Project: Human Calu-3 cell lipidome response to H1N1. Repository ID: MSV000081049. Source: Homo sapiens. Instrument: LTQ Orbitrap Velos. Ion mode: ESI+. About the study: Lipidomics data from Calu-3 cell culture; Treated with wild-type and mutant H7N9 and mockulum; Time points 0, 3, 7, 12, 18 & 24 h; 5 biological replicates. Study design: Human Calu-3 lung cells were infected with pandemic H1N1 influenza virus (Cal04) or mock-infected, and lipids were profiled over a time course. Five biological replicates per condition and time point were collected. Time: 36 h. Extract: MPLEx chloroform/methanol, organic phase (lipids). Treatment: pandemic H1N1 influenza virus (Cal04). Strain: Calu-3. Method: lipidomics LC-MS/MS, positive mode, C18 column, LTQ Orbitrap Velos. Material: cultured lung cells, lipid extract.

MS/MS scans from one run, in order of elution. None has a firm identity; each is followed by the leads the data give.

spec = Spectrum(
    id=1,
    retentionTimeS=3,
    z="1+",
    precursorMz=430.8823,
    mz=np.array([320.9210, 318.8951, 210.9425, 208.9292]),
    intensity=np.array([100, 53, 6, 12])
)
Reads as inorganic or metal-containing ion.

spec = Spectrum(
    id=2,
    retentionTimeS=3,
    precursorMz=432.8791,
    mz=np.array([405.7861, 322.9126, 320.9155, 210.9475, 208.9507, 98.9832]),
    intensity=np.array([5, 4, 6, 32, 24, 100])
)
Reads as inorganic or metal-containing ion.

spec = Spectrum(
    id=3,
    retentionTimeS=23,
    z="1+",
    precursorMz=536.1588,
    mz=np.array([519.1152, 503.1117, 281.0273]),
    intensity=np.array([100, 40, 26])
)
Reads as siloxane background ion. A better scan would help confirm this.

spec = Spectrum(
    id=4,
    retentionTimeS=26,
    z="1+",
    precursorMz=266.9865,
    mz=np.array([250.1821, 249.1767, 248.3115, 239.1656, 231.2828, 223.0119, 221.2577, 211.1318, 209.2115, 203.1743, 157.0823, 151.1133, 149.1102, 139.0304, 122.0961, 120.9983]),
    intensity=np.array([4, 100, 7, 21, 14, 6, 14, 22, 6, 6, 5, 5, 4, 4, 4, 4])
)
Reads as inorganic or metal-containing ion. A better scan would help confirm this.

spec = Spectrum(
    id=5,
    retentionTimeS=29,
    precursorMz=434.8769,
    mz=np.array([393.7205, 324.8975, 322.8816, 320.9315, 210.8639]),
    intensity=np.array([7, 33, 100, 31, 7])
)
Reads as inorganic or metal-containing ion.

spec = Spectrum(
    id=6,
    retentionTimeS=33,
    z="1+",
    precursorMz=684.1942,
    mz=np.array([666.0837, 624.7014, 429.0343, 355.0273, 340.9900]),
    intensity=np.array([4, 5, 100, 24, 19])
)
Reads as siloxane background ion. A better scan would help confirm this.

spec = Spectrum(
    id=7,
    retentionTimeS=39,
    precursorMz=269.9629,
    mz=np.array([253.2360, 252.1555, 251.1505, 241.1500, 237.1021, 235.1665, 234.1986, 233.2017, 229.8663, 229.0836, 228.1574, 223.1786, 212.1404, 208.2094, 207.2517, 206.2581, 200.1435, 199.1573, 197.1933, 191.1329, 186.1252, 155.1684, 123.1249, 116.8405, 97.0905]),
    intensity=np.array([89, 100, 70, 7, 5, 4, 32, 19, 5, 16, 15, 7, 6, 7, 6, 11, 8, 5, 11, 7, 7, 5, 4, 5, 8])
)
Reads as inorganic or metal-containing ion. A better scan would help confirm this.

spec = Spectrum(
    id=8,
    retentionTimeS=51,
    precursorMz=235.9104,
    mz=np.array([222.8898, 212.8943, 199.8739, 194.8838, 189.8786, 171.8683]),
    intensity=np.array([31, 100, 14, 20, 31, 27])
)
Reads as inorganic or metal-containing ion.

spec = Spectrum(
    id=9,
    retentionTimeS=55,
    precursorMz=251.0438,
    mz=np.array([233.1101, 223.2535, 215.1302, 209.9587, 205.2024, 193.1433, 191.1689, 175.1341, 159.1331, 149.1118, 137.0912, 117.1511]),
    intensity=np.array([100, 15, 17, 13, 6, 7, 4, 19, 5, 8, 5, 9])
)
Reads as inorganic or metal-containing ion. A better scan would help confirm this.

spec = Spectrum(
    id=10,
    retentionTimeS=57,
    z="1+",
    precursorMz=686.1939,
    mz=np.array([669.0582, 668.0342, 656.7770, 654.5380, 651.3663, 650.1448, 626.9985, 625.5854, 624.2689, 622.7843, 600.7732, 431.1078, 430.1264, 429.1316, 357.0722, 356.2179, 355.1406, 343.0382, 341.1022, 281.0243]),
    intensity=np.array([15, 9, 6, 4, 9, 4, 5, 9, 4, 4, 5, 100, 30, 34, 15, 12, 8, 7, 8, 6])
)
Ranked ion formulas (unconfirmed): C29H36NO18+ 0.45. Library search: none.

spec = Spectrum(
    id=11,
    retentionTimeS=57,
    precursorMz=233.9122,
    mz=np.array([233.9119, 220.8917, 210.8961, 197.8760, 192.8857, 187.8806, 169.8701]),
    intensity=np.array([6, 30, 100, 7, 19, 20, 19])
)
Reads as inorganic or metal-containing ion.

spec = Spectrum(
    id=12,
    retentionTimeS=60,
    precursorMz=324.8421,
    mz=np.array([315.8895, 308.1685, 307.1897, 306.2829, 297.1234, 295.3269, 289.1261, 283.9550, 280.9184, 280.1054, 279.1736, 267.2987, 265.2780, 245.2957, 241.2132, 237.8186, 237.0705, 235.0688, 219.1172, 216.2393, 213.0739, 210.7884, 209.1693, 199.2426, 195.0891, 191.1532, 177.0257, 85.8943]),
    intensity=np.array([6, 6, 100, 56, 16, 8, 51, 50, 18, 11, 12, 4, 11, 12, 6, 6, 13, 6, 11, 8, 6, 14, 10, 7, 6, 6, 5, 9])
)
Reads as inorganic or metal-containing ion. A better scan would help confirm this.

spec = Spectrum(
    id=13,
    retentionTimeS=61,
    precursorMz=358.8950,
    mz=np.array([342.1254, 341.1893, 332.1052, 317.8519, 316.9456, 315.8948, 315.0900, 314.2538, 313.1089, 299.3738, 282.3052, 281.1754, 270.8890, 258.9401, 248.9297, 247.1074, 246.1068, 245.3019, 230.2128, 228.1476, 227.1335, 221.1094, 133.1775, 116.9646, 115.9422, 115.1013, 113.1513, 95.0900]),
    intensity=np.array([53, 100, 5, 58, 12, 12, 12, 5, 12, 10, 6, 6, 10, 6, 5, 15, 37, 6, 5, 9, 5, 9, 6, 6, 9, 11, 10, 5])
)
Reads as inorganic or metal-containing ion. A better scan would help confirm this.

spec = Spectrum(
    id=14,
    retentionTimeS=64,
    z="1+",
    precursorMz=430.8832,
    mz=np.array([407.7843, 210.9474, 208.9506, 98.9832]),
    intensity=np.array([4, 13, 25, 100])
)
Reads as inorganic or metal-containing ion.

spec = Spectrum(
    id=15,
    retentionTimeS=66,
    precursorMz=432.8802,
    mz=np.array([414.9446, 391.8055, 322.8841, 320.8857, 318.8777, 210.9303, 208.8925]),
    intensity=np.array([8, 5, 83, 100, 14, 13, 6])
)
Reads as inorganic or metal-containing ion.
